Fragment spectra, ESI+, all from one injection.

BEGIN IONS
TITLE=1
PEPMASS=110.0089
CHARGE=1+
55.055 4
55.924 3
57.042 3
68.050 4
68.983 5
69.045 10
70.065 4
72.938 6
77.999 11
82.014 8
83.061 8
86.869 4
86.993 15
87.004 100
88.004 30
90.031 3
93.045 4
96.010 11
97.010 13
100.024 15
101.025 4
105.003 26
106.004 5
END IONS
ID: Likely magnesium adduct ion: MgC3H4NO2+. Eluted at 315 s.

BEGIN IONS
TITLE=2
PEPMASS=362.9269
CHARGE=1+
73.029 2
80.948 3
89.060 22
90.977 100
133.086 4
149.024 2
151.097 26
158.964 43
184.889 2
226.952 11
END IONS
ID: Likely salt cluster ion: C5H5O10Na6+. Eluted at 409 s.

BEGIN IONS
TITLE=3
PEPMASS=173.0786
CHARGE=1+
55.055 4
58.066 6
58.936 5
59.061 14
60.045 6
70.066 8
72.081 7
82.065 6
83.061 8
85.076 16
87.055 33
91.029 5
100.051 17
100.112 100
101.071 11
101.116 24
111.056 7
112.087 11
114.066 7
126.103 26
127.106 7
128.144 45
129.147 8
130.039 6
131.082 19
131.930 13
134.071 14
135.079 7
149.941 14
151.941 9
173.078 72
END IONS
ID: Small ions: 134.071 C7H8N3+, 131.082 C5H11N2O2+, 114.066 C4H8N3O+, 112.087 C5H10N3+, 111.056 C5H7N2O+, 101.071 C4H9N2O+, 100.051 C3H6N3O+, 91.029 C5H3N2+, 83.061 C4H7N2+, 82.065 C5H8N+, 70.066 C4H8N+. Eluted at 432 s.

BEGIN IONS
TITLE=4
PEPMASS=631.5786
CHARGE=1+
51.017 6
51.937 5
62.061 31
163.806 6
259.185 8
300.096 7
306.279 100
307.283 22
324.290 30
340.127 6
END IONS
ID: Candidate ion formulas, none certain: C40H75N2O3+ (score 0.52, explains 52%). If right, neutral C40H74N2O3, [M+H]+. Under C40H75N2O3+: assigned ions: 324.290 C20H38NO2+, 306.279 C20H36NO+, 62.061 C2H8NO+. Eluted at 474 s.

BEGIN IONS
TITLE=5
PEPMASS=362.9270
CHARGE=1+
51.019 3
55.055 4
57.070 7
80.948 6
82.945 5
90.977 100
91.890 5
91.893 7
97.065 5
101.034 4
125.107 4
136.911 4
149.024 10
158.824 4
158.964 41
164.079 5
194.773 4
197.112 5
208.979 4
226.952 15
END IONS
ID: Likely inorganic or metal-containing ion. Eluted at 241 s.

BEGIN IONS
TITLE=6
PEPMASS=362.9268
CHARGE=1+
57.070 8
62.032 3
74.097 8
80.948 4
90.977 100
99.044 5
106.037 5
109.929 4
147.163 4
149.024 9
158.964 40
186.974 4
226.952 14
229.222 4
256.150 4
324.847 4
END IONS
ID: Likely salt cluster ion: C5H5O10Na6+. Eluted at 204 s.

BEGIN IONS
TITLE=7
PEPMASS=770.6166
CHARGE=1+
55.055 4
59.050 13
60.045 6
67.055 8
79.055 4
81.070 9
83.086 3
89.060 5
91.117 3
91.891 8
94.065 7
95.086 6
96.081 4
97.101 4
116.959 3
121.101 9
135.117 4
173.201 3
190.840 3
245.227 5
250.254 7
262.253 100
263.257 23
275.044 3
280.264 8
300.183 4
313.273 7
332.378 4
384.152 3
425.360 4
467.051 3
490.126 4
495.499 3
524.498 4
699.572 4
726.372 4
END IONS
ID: Small ions: 121.101 C9H13+, 95.086 C7H11+, 94.065 C6H8N+, 81.070 C6H9+, 67.055 C5H7+, 60.045 C2H6NO+, 59.050 C3H7O+. Eluted at 449 s.

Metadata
MS platform: Q Exactive
Study design: Pregnant mouse dams were given ampicillin or PBS either before delivery (antepartum) or after birth (postpartum). Fecal and serum samples from dams and infants were profiled by untargeted LC-MS/MS over time to see how maternal antibiotics change the metabolome.
Method: C18 positive mode DDA Q Exactive
Run type: blank
Data set: Maternal Infant Mouse Antibiotics
Tags: antibiotics, milk
